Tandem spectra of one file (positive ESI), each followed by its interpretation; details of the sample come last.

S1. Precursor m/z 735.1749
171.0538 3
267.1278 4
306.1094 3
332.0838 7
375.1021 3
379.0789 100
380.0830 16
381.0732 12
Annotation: Best ion formula, uncertain: C32H40NaO14S2+. Observed at 11.1 min.

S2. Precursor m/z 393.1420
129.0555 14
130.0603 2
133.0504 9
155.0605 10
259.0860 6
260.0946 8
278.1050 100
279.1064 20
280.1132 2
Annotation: No formula scored well. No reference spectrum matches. Observed at 10.6 min.

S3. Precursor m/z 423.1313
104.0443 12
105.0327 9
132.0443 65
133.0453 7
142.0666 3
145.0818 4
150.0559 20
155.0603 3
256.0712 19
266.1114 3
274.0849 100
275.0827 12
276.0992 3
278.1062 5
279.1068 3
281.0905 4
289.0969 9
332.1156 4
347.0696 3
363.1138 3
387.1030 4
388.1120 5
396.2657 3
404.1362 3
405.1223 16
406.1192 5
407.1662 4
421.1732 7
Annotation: No formula scored well. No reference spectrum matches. Observed at 11.2 min.

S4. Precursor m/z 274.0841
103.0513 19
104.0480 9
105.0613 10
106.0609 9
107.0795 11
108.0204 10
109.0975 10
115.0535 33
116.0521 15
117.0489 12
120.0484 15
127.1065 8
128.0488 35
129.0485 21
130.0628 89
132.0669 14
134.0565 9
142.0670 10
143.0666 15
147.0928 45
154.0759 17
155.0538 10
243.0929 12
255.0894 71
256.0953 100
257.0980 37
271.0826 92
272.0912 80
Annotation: Fragments with one fitting formula: 128.0488 C9H6N+, 115.0535 C9H7+. No formula scored well. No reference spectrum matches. Observed at 11.3 min.

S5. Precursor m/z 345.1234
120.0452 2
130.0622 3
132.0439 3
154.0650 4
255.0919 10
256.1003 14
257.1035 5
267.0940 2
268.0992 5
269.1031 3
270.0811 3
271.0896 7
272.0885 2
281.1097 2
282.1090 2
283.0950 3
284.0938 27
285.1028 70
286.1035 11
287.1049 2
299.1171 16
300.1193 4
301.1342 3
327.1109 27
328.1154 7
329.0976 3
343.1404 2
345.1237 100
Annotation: Precursor loses H2O to 327.1109, CH2O2 to 299.1171, C2H4O2 to 285.1028. Likely formula C21H16N2O3 ([M+H]+, ion C21H17N2O3+). Observed at 10.5 min.

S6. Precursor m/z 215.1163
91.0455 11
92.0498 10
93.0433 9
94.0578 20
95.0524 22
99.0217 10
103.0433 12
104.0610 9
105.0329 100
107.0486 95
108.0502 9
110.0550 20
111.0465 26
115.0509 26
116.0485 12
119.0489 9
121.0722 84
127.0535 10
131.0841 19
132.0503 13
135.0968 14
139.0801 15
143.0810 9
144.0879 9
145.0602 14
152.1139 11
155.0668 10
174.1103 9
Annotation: Fragments with one fitting formula: 127.0535 C10H7+, 116.0485 C8H6N+, 92.0498 C6H6N+. No formula scored well. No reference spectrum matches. Observed at 10.7 min.

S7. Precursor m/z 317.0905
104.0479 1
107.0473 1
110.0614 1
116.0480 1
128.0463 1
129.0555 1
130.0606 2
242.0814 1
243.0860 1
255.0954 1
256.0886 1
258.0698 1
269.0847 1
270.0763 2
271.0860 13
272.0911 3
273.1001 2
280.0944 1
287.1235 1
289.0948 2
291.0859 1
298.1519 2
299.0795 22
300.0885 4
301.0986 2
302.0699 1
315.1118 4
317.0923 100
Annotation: Precursor loses H2O to 299.0795. Formula candidates: C19H13N2O3+ (68% of fragment height). Top candidate: [M+H]+ of C19H12N2O3. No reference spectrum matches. Observed at 10.8 min.

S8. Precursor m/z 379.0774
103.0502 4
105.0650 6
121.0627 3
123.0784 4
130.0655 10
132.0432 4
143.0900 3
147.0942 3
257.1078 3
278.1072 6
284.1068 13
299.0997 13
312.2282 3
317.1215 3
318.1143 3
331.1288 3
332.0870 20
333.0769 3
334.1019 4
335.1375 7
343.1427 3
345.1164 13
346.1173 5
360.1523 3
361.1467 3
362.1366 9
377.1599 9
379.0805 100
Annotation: Fragments with one fitting formula: 130.0655 C9H8N+, 105.0650 C3H9N2O2+. Often a marker: 130.0655 (indole methylene); isomers are possible. No formula scored well. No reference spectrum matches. Observed at 11.0 min.

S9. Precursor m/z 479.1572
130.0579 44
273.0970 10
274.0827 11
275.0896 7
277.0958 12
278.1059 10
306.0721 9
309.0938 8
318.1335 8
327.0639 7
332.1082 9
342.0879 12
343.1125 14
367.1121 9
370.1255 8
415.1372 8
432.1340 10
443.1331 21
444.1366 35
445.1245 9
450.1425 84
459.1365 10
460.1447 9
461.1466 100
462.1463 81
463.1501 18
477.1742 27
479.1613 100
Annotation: Precursor loses H2O to 461.1466, 2 H2O to 443.1331. No formula scored well. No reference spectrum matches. Observed at 10.7 min.

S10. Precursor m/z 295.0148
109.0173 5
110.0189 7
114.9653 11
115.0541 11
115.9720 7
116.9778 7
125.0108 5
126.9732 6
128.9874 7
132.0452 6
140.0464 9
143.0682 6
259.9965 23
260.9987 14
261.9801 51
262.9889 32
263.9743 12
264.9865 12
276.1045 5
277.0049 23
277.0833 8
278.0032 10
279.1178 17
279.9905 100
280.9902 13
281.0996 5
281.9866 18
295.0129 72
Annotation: Precursor loses CH4O to 262.9889. No formula scored well. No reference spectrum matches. Observed at 10.8 min.

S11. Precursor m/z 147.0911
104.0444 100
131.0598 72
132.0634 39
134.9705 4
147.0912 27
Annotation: Best ion formula, uncertain: C9H11N2+. This spectrum alone may not be enough to confirm it. Some main peaks are unassigned, so the spectrum may be mixed. Observed at 10.6 min.

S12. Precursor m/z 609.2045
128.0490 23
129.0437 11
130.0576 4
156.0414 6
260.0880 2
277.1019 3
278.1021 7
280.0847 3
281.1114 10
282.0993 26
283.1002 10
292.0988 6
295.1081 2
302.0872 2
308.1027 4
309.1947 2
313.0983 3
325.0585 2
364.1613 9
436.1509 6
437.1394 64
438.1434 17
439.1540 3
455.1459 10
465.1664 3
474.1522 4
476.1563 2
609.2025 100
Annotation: Best ion formula, uncertain: C33H27F2N6O4+. Observed at 10.9 min.
Ranked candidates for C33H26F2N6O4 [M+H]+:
Cc1ccc(NC(=O)c2cc3ccccc3cn2)cc1-c1nc(NC(CO)CO)nc2c1ccc(=O)n2-c1c(F)cccc1F, p=20%
not listed, p=80%

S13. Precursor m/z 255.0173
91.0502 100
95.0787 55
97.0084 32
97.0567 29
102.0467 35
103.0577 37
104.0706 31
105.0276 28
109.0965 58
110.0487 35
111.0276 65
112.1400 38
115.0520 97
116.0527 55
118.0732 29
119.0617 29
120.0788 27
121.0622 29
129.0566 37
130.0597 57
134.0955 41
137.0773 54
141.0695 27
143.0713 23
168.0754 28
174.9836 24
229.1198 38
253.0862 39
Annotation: No formula scored well. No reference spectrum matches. Observed at 10.7 min.

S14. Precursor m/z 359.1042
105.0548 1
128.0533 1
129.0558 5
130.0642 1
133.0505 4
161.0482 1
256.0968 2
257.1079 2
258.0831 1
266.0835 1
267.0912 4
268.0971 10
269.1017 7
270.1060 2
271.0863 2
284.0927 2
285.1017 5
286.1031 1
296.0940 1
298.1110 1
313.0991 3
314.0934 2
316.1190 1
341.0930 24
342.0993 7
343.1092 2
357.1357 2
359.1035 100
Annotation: Precursor loses H2O to 341.0930, CH2O2 to 313.0991, C2H2O3 to 285.1017. Fragments with one fitting formula: 130.0642 C9H8N+. Formula candidates: C18H16FN2O5+ (89% of fragment height); C18H19N2O4S+ (96% of fragment height). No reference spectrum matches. Observed at 10.7 min.

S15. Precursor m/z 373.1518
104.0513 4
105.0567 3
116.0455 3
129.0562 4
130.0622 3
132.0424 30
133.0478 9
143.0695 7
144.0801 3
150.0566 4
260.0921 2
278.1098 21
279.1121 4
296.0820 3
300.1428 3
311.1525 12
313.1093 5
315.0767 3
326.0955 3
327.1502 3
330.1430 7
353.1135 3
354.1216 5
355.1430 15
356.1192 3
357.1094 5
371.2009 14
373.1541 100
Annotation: Precursor loses HNCO to 330.1430. Fragments with one fitting formula: 144.0801 C10H10N+. No formula scored well. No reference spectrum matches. Observed at 11.3 min.

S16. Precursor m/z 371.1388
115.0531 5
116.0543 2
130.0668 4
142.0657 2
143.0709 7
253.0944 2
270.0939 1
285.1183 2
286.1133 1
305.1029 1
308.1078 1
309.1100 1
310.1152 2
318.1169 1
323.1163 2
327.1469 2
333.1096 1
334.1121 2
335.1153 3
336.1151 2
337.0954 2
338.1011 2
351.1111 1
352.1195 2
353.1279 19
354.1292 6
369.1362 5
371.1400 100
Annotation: Precursor loses H2O to 353.1279, 2 H2O to 335.1153, CO2 to 327.1469. Best ion formula, uncertain: C23H19N2O3+. Observed at 10.4 min.

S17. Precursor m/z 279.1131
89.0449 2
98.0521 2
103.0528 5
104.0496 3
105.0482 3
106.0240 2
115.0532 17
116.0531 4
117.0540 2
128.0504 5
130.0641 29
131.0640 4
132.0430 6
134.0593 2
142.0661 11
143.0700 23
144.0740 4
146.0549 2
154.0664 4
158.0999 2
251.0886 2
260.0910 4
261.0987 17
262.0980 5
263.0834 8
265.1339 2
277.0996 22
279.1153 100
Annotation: Fragments with one fitting formula: 130.0641 C9H8N+, 115.0532 C9H7+, 104.0496 C7H6N+. Often a marker: 130.0641 (indole methylene); isomers are possible. No formula scored well. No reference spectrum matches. Observed at 10.4 min.

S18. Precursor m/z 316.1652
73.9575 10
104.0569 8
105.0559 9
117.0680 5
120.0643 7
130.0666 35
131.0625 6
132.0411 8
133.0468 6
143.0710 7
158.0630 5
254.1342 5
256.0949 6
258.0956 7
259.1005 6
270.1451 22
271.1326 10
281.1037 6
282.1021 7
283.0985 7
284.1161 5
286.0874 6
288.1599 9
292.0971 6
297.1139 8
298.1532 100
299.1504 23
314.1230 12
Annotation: Precursor loses H2O to 298.1532. Best ion formula, uncertain: C17H22N3O3+. Observed at 10.5 min.

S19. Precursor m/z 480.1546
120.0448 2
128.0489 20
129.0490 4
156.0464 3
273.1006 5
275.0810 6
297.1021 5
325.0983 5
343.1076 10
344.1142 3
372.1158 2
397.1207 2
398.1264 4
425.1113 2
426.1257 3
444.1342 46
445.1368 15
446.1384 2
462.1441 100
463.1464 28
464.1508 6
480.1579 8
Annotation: Precursor loses H2O to 462.1441, 2 H2O to 444.1342. Fragments with one fitting formula: 128.0489 C9H6N+. No formula scored well. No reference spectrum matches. Observed at 10.5 min.

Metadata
Organism: Streptomyces
Mass spectrometer: micrOTOF-Q II
This injection: method: C18 reverse phase, ESI positive, micrOTOF-Q II; extract: ethyl acetate; material: bacterial culture extract; insecticidal activity class: C; medium: A1 liquid medium; setting: deep sea
Study: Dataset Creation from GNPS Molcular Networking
Keywords: Marine, Bacteria
